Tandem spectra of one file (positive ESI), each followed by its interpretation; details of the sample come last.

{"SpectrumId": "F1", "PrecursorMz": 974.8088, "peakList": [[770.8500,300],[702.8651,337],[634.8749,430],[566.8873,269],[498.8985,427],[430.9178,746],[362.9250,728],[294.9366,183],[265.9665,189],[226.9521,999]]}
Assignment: Reads as salt cluster ion (C14H14O28Na15+). A better scan would help confirm this. Estimated probability 0.70. tR 573 s.

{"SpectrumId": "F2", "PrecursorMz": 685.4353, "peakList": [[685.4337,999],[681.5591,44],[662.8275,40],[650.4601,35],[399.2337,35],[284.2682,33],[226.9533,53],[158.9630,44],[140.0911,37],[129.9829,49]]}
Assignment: Composition C42H63NaO4P+; not identified further. This ion alone may not settle the call. tR 516 s.

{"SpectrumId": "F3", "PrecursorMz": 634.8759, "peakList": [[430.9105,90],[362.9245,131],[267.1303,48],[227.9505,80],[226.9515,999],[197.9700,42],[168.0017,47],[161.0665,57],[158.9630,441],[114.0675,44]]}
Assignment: Reads as inorganic or metal-containing ion. Estimated probability 0.80. tR 574 s.

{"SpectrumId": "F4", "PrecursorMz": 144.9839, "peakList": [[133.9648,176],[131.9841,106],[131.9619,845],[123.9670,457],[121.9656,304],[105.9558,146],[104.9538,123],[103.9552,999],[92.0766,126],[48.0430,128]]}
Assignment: Reads as inorganic or metal-containing ion. Estimated probability 0.80. tR 485 s.

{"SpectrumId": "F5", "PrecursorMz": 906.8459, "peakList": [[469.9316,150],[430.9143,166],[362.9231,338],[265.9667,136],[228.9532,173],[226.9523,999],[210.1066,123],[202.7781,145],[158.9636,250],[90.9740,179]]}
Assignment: Best ion formula, uncertain: C57H112NO6+. Some main peaks are unassigned, so the spectrum may be mixed. tR 548 s.

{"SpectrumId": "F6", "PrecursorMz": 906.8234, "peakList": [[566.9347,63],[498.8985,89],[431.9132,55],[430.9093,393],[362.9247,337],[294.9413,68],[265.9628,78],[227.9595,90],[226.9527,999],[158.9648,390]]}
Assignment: Reads as salt cluster ion (C13H13O26Na14+). Estimated probability 0.90. tR 572 s.

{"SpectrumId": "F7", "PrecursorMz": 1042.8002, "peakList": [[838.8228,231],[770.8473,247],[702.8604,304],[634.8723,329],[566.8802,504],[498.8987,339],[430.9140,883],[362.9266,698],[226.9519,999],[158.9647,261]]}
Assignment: Reads as salt cluster ion (C15H13O28F3Na15+). Estimated probability 0.95. tR 576 s.

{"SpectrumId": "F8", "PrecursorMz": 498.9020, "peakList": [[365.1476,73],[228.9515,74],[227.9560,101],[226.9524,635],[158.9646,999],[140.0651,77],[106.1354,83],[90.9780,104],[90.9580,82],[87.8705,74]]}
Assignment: Reads as inorganic or metal-containing ion. Estimated probability 0.80. tR 578 s.

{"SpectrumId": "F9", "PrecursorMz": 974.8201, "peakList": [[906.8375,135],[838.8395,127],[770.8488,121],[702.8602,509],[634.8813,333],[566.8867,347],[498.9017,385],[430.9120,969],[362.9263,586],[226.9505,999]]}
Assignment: Reads as salt cluster ion (C14H14O28Na15+). Estimated probability 0.65. tR 576 s.

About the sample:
Species named by the depositors: Homo sapiens
Mass spectrometer: maXis
Study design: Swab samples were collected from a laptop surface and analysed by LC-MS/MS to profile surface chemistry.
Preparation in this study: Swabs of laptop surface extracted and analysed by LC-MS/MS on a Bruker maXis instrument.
Material: laptop surface swab
Setting: laptop surface
Study: laptop v3
MassIVE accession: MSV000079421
